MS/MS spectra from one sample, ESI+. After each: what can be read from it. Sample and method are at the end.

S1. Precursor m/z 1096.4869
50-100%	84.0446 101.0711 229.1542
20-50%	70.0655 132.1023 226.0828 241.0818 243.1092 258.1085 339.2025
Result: By mass alone: 132.1023 C6H14NO2+, 101.0711 C4H9N2O+, 84.0446 C4H6NO+, 70.0655 C4H8N+. Formula: undetermined. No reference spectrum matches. Observed at 303 s.

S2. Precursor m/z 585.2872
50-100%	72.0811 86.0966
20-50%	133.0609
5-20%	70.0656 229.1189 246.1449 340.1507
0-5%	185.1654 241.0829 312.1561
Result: By mass alone: 86.0966 C5H12N+, 72.0811 C4H10N+, 70.0656 C4H8N+. Formula: undetermined. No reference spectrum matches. Observed at 304 s.

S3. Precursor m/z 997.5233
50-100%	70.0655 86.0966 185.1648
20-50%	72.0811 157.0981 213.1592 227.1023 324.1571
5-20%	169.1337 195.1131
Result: C44H73N10O16+; most likely C44H72N10O16 as [M+H]+. No structure assigned. (p = 0.88). Observed at 307 s.
Peaks:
  70.0655 C4H8N+
  72.0811 C4H10N+
  86.0966 C5H12N+
  157.0981 C7H13N2O2+
  169.1337 C9H17N2O+
  185.1648 C10H21N2O+
  195.1131 C10H15N2O2+
  213.1592 C11H21N2O2+
  227.1023 C10H15N2O4+
  324.1571 C16H18N7O+

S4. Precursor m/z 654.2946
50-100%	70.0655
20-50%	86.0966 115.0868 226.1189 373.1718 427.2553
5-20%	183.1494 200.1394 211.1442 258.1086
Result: C27H45N5NaO12+; most likely C27H45N5O12 as [M+Na]+. No structure assigned. Another ion of the same compound would help confirm this. (p = 0.88). Observed at 315 s.
Peaks:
  70.0655 C4H8N+
  86.0966 C5H12N+
  115.0868 C5H11N2O+
  183.1494 C10H19N2O+
  200.1394 C9H18N3O2+
  211.1442 C11H19N2O2+
  226.1189 C10H16N3O3+
  258.1086 C10H16N3O5+

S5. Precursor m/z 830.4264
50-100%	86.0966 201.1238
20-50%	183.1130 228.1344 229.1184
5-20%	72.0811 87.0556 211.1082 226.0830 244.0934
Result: Ion formula probably C35H60N9O14+. (p = 0.82). Observed at 315 s.
Peaks:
  72.0811 C4H10N+
  86.0966 C5H12N+
  87.0556 C3H7N2O+
  183.1130 C9H15N2O2+
  201.1238 C9H17N2O3+
  211.1082 C10H15N2O3+
  228.1344 C10H18N3O3+
  229.1184 C10H17N2O4+

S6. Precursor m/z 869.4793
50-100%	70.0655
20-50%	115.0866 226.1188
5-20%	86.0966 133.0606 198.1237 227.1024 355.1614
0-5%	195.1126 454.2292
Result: By mass alone: 115.0866 C5H11N2O+, 86.0966 C5H12N+, 70.0655 C4H8N+. Formula: undetermined. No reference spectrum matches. Observed at 322 s.

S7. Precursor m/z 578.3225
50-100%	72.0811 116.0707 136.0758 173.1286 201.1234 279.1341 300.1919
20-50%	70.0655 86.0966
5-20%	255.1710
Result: By mass alone: 173.1286 C8H17N2O2+, 136.0758 C8H10NO+, 116.0707 C5H10NO2+, 86.0966 C5H12N+, 72.0811 C4H10N+, 70.0655 C4H8N+. Formula candidates: C33H44N3O6+, score 0.26. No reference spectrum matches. Observed at 323 s.

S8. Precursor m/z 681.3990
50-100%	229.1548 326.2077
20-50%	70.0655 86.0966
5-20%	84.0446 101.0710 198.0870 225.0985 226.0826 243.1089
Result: By mass alone: 101.0710 C4H9N2O+, 86.0966 C5H12N+, 84.0446 C4H6NO+, 70.0655 C4H8N+. Formula: undetermined. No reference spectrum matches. Observed at 323 s.

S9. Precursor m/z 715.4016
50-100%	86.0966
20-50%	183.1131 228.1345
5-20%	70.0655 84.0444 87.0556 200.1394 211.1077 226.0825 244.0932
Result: C31H55N8O11+; most likely C31H54N8O11 as [M+H]+. No structure assigned. (p = 0.72). Observed at 338 s.
Peaks:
  70.0655 C4H8N+
  84.0444 C4H6NO+
  86.0966 C5H12N+
  87.0556 C3H7N2O+
  183.1131 C9H15N2O2+
  200.1394 C9H18N3O2+
  211.1077 C10H15N2O3+
  226.0825 C9H12N3O4+
  228.1345 C10H18N3O3+
  244.0932 C9H14N3O5+

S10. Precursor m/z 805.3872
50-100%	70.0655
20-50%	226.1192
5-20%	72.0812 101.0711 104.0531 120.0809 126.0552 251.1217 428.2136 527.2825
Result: By mass alone: 126.0552 C6H8NO2+, 120.0809 C8H10N+, 101.0711 C4H9N2O+, 72.0812 C4H10N+, 70.0655 C4H8N+. Formula: undetermined. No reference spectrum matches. Observed at 348 s.

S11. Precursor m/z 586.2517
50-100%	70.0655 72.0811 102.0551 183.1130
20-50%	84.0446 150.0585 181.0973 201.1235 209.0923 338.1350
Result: Ion formula probably C25H40N5O9S+. (p = 0.56). Observed at 350 s.
Candidates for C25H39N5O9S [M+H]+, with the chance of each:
  CSCCC(NC(=O)C(NC(=O)C(CCC(=O)O)NC(=O)C1CCCN1C(=O)C1CCC(=O)N1)C(C)C)C(=O)O (in silico) (10%)
  none of these (90%)
Peaks:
  70.0655 C4H8N+
  72.0811 C4H10N+
  84.0446 C4H6NO+
  102.0551 C4H8NO2+
  150.0585 C5H12NO2S+
  181.0973 C9H13N2O2+
  183.1130 C9H15N2O2+
  201.1235 C9H17N2O3+
  209.0923 C10H13N2O3+
  338.1350 C15H20N3O6+

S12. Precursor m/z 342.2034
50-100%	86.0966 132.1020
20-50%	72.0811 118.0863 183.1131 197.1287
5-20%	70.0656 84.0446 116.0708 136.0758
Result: C16H28N3O5+; most likely C16H27N3O5 as [M+H]+. No structure assigned. (p = 0.82). Observed at 356 s.
Candidates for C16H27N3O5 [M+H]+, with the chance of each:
  CC(C)CC(NC(=O)C(NC(=O)C1CCC(=O)N1)C(C)C)C(=O)O (in silico) (9%)
  CCC(C)C(NC(=O)C(NC(=O)C1CCC(=O)N1)C(C)C)C(=O)O (in silico) (4%)
  none of these (87%)
Peaks:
  70.0656 C4H8N+
  72.0811 C4H10N+
  84.0446 C4H6NO+
  86.0966 C5H12N+
  116.0708 C5H10NO2+
  118.0863 C5H12NO2+
  132.1020 C6H14NO2+
  136.0758 C8H10NO+
  183.1131 C9H15N2O2+
  197.1287 C10H17N2O2+

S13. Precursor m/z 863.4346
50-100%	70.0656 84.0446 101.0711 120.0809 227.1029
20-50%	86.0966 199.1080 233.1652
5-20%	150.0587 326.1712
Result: By mass alone: 120.0809 C8H10N+, 101.0711 C4H9N2O+, 86.0966 C5H12N+, 84.0446 C4H6NO+, 70.0656 C4H8N+. Formula: undetermined. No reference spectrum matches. Observed at 362 s.

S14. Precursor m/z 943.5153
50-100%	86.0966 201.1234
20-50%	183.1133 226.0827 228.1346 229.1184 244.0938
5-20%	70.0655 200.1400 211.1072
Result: Ion formula probably C41H71N10O15+. (p = 0.75). Observed at 369 s.
Peaks:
  70.0655 C4H8N+
  86.0966 C5H12N+
  183.1133 C9H15N2O2+
  200.1400 C9H18N3O2+
  201.1234 C9H17N2O3+
  211.1072 C10H15N2O3+
  226.0827 C9H12N3O4+
  228.1346 C10H18N3O3+
  229.1184 C10H17N2O4+

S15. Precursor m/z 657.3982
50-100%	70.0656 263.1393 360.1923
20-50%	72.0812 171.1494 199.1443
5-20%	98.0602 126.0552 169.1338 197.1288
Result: Tentatively CC(C)C(N)C(=O)NC(C(=O)NC(C(=O)N1CCCC1C(=O)N1CCCC1C(=O)NC(Cc1ccccc1)C(=O)O)C(C)C)C(C)C or a related isomer (C34H52N6O7, [M+H]+). Class: Polypeptides. (p = 0.68). Observed at 376 s.
Candidates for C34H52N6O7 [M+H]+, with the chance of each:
  CC(C)C(N)C(=O)NC(C(=O)NC(C(=O)N1CCCC1C(=O)N1CCCC1C(=O)NC(Cc1ccccc1)C(=O)O)C(C)C)C(C)C (68%)
  none of these (32%)
Peaks:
  70.0656 C4H8N+
  72.0812 C4H10N+
  98.0602 C5H8NO+
  126.0552 C6H8NO2+
  169.1338 C9H17N2O+
  171.1494 C9H19N2O+
  197.1288 C10H17N2O2+
  199.1443 C10H19N2O2+
  263.1393 C14H19N2O3+
  360.1923 C19H26N3O4+

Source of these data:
Organism: Bacteroides thetaiotaomicron
Acquired on: Q Exactive
Study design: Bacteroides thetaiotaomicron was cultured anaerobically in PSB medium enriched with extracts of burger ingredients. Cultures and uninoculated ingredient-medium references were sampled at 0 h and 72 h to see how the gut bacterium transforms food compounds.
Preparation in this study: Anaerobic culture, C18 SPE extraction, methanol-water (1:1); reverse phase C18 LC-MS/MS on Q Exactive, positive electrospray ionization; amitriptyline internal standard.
Medium: PSB
Treatment: Cheese extract
Strain: VPI-5482
Time: 72 h
Extract: C18 SPE, methanol-water (1:1)
Method: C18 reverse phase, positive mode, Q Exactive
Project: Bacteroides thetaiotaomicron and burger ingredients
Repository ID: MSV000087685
